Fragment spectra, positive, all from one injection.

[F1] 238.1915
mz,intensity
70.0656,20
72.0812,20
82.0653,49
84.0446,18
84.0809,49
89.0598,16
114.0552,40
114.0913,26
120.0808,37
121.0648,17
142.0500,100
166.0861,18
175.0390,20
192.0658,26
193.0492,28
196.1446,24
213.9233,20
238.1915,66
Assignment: Neutral losses: C3H6 to 196.1446. By mass alone: 120.0808 C8H10N+, 84.0809 C5H10N+, 84.0446 C4H6NO+, 82.0653 C5H8N+, 72.0812 C4H10N+, 70.0656 C4H8N+. Often a marker: 120.0808 (phenylalanine immonium), 84.0809 (lysine or pipecolate immonium), 84.0446 (glutamate or glutamine fragment); isomers are possible. No confident formula. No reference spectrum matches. RT = 1.0 min

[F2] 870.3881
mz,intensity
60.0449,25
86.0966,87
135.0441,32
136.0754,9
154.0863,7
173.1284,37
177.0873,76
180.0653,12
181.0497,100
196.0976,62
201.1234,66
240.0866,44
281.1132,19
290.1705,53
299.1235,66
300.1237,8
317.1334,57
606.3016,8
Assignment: By mass alone: 86.0966 C5H12N+, 60.0449 C2H6NO+. Often a marker: 86.0966 (leucine or isoleucine immonium); isomers are possible. No confident formula. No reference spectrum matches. RT = 1.4 min

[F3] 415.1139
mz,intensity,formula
70.0654,11,C4H8N+
72.0810,5,C4H10N+
84.0809,8,C5H10N+
86.0965,5,
110.0714,5,
114.0666,7,
116.0707,8,C5H10NO2+
162.0551,82,C9H8NO2+
163.0587,8,
208.0606,100,C10H10NO4+
209.0638,10,
Assignment: Best ion formula, uncertain: C20H19N2O8+. (p = 0.71). RT = 1.5 min

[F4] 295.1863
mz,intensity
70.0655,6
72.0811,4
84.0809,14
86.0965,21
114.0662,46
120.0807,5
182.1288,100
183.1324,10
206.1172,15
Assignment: By mass alone: 86.0965 C5H12N+, 84.0809 C5H10N+, 70.0655 C4H8N+. Often a marker: 86.0965 (leucine or isoleucine immonium); isomers are possible. No confident formula. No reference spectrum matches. RT = 1.0 min

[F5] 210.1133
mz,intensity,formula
67.0546,6,C5H7+
81.0700,5,C6H9+
95.0856,7,C7H11+
119.0855,5,C9H11+ loss of C2H5NO3
121.1011,5,
123.0805,7,C8H11O+ loss of C3H5NO2
124.0758,100,C7H10NO+ loss of C4H6O2
125.0790,8,
133.1011,5,
138.0912,8,C8H12NO+ loss of C3H4O2
147.1168,5,
150.0660,6,
151.1119,6,C10H15O+ loss of CHNO2
164.1069,20,C10H14NO+ loss of CH2O2
165.0911,7,C10H13O2+ loss of CH3NO
168.0771,7,
192.1017,13,C11H14NO2+ loss of H2O
210.1124,33,C11H16NO3+ (precursor)
Assignment: Likely formula C11H15NO3 ([M+H]+, ion C11H16NO3+). (p = 0.82). RT = 2.7 min

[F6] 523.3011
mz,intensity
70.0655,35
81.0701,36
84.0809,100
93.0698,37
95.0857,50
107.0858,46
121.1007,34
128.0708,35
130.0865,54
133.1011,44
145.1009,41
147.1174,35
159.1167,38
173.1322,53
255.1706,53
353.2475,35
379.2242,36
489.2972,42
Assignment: By mass alone: 173.1322 C13H17+, 159.1167 C12H15+, 147.1174 C11H15+, 145.1009 C11H13+, 107.0858 C8H11+, 95.0857 C7H11+, 93.0698 C7H9+, 84.0809 C5H10N+, 81.0701 C6H9+, 70.0655 C4H8N+. Often a marker: 84.0809 (lysine or pipecolate immonium), 70.0655 (proline immonium); isomers are possible. Tentative formulas, best first: C27H43N2O8+, score 0.15. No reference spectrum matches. RT = 3.4 min

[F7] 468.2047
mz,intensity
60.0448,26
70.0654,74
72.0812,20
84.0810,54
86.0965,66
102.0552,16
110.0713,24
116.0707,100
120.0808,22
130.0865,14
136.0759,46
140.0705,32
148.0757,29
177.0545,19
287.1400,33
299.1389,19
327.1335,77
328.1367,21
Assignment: By mass alone: 120.0808 C8H10N+, 116.0707 C5H10NO2+, 102.0552 C4H8NO2+, 86.0965 C5H12N+, 84.0810 C5H10N+, 72.0812 C4H10N+, 70.0654 C4H8N+, 60.0448 C2H6NO+. Often a marker: 120.0808 (phenylalanine immonium), 86.0965 (leucine or isoleucine immonium), 84.0810 (lysine or pipecolate immonium); isomers are possible. No confident formula. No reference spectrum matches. RT = 2.6 min

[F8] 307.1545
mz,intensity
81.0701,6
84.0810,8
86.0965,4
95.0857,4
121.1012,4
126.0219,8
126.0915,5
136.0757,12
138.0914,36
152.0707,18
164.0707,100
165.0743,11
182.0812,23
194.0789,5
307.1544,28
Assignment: By mass alone: 84.0810 C5H10N+, 81.0701 C6H9+. No confident formula. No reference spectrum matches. RT = 2.5 min

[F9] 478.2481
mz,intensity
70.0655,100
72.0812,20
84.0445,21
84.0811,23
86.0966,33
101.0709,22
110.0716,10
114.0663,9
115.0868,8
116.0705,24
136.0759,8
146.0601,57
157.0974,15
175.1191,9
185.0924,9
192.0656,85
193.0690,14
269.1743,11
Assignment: By mass alone: 116.0705 C5H10NO2+, 115.0868 C5H11N2O+, 101.0709 C4H9N2O+, 86.0966 C5H12N+, 84.0811 C5H10N+, 84.0445 C4H6NO+, 72.0812 C4H10N+, 70.0655 C4H8N+. Often a marker: 86.0966 (leucine or isoleucine immonium), 84.0811 (lysine or pipecolate immonium), 84.0445 (glutamate or glutamine fragment); isomers are possible. No confident formula. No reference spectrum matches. RT = 2.0 min

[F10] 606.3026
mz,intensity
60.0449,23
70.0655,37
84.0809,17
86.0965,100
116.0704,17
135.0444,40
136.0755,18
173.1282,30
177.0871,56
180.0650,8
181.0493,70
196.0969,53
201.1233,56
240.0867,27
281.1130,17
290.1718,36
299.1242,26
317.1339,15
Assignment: By mass alone: 116.0704 C5H10NO2+, 86.0965 C5H12N+, 84.0809 C5H10N+, 70.0655 C4H8N+, 60.0449 C2H6NO+. Often a marker: 86.0965 (leucine or isoleucine immonium), 84.0809 (lysine or pipecolate immonium), 70.0655 (proline immonium); isomers are possible. No confident formula. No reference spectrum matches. RT = 1.6 min

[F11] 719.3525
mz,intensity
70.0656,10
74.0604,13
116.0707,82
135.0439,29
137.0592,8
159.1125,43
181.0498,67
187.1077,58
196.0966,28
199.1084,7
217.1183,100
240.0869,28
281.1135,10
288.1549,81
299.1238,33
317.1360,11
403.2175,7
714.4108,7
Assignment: By mass alone: 116.0707 C5H10NO2+, 74.0604 C3H8NO+, 70.0656 C4H8N+. No confident formula. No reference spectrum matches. RT = 1.2 min

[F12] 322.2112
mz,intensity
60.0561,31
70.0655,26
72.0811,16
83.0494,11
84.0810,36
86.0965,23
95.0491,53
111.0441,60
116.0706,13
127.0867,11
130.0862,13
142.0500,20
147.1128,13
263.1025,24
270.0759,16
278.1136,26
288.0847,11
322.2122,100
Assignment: By mass alone: 147.1128 C6H15N2O2+, 142.0500 C6H8NO3+, 116.0706 C5H10NO2+, 86.0965 C5H12N+, 84.0810 C5H10N+, 72.0811 C4H10N+, 70.0655 C4H8N+. Often a marker: 86.0965 (leucine or isoleucine immonium), 84.0810 (lysine or pipecolate immonium), 70.0655 (proline immonium); isomers are possible. No confident formula. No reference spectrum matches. RT = 1.5 min

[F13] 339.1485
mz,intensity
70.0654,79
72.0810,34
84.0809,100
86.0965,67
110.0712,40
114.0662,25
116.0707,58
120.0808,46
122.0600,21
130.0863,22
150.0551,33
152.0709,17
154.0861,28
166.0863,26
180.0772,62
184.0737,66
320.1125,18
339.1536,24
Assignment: By mass alone: 120.0808 C8H10N+, 116.0707 C5H10NO2+, 86.0965 C5H12N+, 84.0809 C5H10N+, 72.0810 C4H10N+, 70.0654 C4H8N+. Often a marker: 120.0808 (phenylalanine immonium), 84.0809 (lysine or pipecolate immonium), 70.0654 (proline immonium); isomers are possible. Tentative formulas, best first: C15H23N4O3S+, score 0.10. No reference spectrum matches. RT = 1.5 min

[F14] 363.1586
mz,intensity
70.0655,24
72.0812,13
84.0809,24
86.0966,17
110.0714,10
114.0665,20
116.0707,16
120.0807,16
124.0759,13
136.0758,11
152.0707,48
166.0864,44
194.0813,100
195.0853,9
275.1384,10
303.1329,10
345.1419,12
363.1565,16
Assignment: By mass alone: 120.0807 C8H10N+, 116.0707 C5H10NO2+, 86.0966 C5H12N+, 84.0809 C5H10N+, 72.0812 C4H10N+, 70.0655 C4H8N+. Often a marker: 120.0807 (phenylalanine immonium), 86.0966 (leucine or isoleucine immonium), 84.0809 (lysine or pipecolate immonium); isomers are possible. No confident formula. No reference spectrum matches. RT = 2.4 min

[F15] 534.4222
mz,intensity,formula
70.0655,23,C4H8N+
72.0812,30,C4H10N+
84.0444,3,C4H6NO+
84.0809,16,C5H10N+
86.0965,21,C5H12N+
110.0715,16,C5H8N3+
112.1122,7,C7H14N+
116.0705,9,C5H10NO2+
120.0805,7,C8H10N+
123.0804,3,C8H11O+
156.0772,9,C6H10N3O2+
180.1021,7,C10H14NO2+
184.0738,9,C9H12O4+•
446.3274,8,C27H44NO4+ loss of C4H12N2
516.4171,4,C31H54N3O3+ loss of H2O
517.4047,12,
518.4050,7,C31H54N2O4+•
534.4264,100,C31H56N3O4+ (precursor)
Assignment: Likely formula C31H55N3O4 ([M+H]+, ion C31H56N3O4+). Likely class: Steroids and steroid derivatives. (p = 0.88). RT = 2.9 min.
Structure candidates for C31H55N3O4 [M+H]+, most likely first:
CC(CCC(=O)NCCCNCCCCN)C1CCC2C3C(=O)C(O)C4CC(O)CCC4(C)C3CCC12C (in silico) (0.13)
none of these (0.87)

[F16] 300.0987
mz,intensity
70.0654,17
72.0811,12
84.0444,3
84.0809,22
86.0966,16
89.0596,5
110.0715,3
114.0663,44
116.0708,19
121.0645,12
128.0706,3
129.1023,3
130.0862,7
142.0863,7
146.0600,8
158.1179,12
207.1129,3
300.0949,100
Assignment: By mass alone: 158.1179 C8H16NO2+, 116.0708 C5H10NO2+, 89.0596 C4H9O2+, 86.0966 C5H12N+, 84.0809 C5H10N+, 84.0444 C4H6NO+, 72.0811 C4H10N+, 70.0654 C4H8N+. Often a marker: 86.0966 (leucine or isoleucine immonium), 84.0809 (lysine or pipecolate immonium), 70.0654 (proline immonium); isomers are possible. No confident formula. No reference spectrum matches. RT = 1.4 min

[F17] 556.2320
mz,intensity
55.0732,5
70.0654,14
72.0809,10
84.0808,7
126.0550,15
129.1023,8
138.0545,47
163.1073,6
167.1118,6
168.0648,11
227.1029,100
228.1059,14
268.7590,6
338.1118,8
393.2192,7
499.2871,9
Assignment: By mass alone: 163.1073 C6H15N2O3+, 84.0808 C5H10N+, 72.0809 C4H10N+, 70.0654 C4H8N+. No confident formula. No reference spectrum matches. RT = 0.9 min

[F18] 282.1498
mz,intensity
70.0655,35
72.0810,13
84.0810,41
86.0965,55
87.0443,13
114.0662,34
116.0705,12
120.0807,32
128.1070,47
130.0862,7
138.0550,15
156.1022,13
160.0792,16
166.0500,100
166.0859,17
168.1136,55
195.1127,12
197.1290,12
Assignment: By mass alone: 120.0807 C8H10N+, 116.0705 C5H10NO2+, 87.0443 C4H7O2+, 86.0965 C5H12N+, 84.0810 C5H10N+, 72.0810 C4H10N+, 70.0655 C4H8N+. Often a marker: 120.0807 (phenylalanine immonium), 86.0965 (leucine or isoleucine immonium), 84.0810 (lysine or pipecolate immonium); isomers are possible. No confident formula. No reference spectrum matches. RT = 1.1 min

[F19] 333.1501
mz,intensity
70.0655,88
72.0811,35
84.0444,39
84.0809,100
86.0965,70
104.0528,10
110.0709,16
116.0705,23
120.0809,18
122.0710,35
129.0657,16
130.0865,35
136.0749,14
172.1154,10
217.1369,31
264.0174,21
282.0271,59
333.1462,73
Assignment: By mass alone: 129.0657 C5H9N2O2+, 122.0710 C6H8N3+, 120.0809 C8H10N+, 116.0705 C5H10NO2+, 110.0709 C5H8N3+, 86.0965 C5H12N+, 84.0809 C5H10N+, 84.0444 C4H6NO+, 72.0811 C4H10N+, 70.0655 C4H8N+. Often a marker: 120.0809 (phenylalanine immonium), 110.0709 (histidine immonium), 86.0965 (leucine or isoleucine immonium); isomers are possible. No confident formula. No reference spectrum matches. RT = 1.5 min

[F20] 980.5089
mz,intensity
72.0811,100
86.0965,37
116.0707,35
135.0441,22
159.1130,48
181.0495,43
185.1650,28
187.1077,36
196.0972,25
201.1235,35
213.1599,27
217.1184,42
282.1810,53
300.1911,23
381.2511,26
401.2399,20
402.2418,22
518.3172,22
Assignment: By mass alone: 116.0707 C5H10NO2+, 86.0965 C5H12N+, 72.0811 C4H10N+. Often a marker: 86.0965 (leucine or isoleucine immonium); isomers are possible. No confident formula. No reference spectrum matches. RT = 2.1 min

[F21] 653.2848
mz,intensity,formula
70.0655,31,C4H8N+
72.0813,12,C4H10N+
84.0807,14,C5H10N+
86.0966,18,C5H12N+
110.0712,8,C5H8N3+
116.0707,18,C5H10NO2+
122.0601,11,C7H8NO+
124.0758,18,C7H10NO+
136.0756,10,C8H10NO+
140.0707,68,C7H10NO2+
142.0863,100,C7H12NO2+
148.0758,74,C9H10NO+
154.0865,10,C8H12NO2+
164.0707,43,C9H10NO2+
182.0813,62,C9H12NO3+
287.1389,67,C16H19N2O3+
288.1424,12,
323.1611,10,C16H23N2O5+
Assignment: Best ion formula, uncertain: C33H41N4O10+. (p = 0.52). RT = 2.2 min

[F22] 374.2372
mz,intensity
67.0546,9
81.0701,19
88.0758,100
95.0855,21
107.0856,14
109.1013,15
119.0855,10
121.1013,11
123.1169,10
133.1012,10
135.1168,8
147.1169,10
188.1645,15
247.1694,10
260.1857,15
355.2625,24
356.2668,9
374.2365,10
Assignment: By mass alone: 147.1169 C11H15+, 135.1168 C10H15+, 123.1169 C9H15+, 119.0855 C9H11+, 109.1013 C8H13+, 107.0856 C8H11+, 95.0855 C7H11+, 88.0758 C4H10NO+, 81.0701 C6H9+, 67.0546 C5H7+. Tentative formulas, best first: C19H36NO4S+, score 0.16. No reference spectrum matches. RT = 3.4 min

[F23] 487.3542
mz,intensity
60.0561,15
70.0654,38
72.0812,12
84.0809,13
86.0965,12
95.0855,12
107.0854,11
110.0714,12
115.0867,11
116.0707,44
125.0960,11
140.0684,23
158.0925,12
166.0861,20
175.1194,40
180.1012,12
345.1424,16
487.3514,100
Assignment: By mass alone: 116.0707 C5H10NO2+, 115.0867 C5H11N2O+, 107.0854 C8H11+, 95.0855 C7H11+, 86.0965 C5H12N+, 84.0809 C5H10N+, 72.0812 C4H10N+, 70.0654 C4H8N+. Often a marker: 86.0965 (leucine or isoleucine immonium), 84.0809 (lysine or pipecolate immonium), 70.0654 (proline immonium); isomers are possible. No confident formula. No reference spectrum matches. RT = 3.0 min

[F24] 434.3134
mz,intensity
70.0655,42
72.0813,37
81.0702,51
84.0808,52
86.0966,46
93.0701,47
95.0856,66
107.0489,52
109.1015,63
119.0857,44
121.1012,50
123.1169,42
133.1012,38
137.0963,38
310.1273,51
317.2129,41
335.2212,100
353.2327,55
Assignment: By mass alone: 123.1169 C9H15+, 119.0857 C9H11+, 109.1015 C8H13+, 95.0856 C7H11+, 93.0701 C7H9+, 86.0966 C5H12N+, 84.0808 C5H10N+, 81.0702 C6H9+, 72.0813 C4H10N+, 70.0655 C4H8N+. Often a marker: 86.0966 (leucine or isoleucine immonium), 84.0808 (lysine or pipecolate immonium), 70.0655 (proline immonium); isomers are possible. Tentative formulas, best first: C22H44NO7+, score 0.21. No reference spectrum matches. RT = 3.1 min

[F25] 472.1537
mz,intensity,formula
70.0656,14,C4H8N+
72.0810,13,C4H10N+
84.0811,10,C5H10N+
86.0967,8,C5H12N+
116.0706,7,C5H10NO2+
178.0725,100,C7H8N5O+
184.0737,10,
Assignment: Tentatively 10-Formyldihydrofolate, Nc1nc2c(c(=O)[nH]1)N=C(CN(C=O)c1ccc(C(=O)NC(CCC(=O)O)C(=O)O)cc1)CN2 (C20H21N7O7, [M+H]+). Likely class: Carboxylic acids and derivatives. (p = 0.67). RT = 1.2 min.
Structure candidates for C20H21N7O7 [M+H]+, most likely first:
10-Formyldihydrofolate, Nc1nc2c(c(=O)[nH]1)N=C(CN(C=O)c1ccc(C(=O)NC(CCC(=O)O)C(=O)O)cc1)CN2 (0.67)
Nc1nc2c(c(=O)[nH]1)N=C(CNc1ccc(C(=O)NC(CCC(=O)OC=O)C(=O)O)cc1)CN2 (0.07)
Nc1nc2c(c(=O)[nH]1)N(C=O)C(CNc1ccc(C(=O)NC(CCC(=O)O)C(=O)O)cc1)C=N2 (0.05)
Nc1nc2c(c(=O)[nH]1)N=C(CNc1ccc(C(=O)N(C=O)C(CCC(=O)O)C(=O)O)cc1)CN2 (0.04)
none of these (0.17)

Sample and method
Species: Mus musculus
Acquired on: Q Exactive
Preparation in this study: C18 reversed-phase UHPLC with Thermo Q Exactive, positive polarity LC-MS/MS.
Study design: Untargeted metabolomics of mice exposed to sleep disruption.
Strain: C57BL/6N
Method: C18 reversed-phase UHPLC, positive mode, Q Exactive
Treatment: sleep disruption (group not specified)
Project: ONR MouseStudy
Keywords: Sleep disruption
Accession: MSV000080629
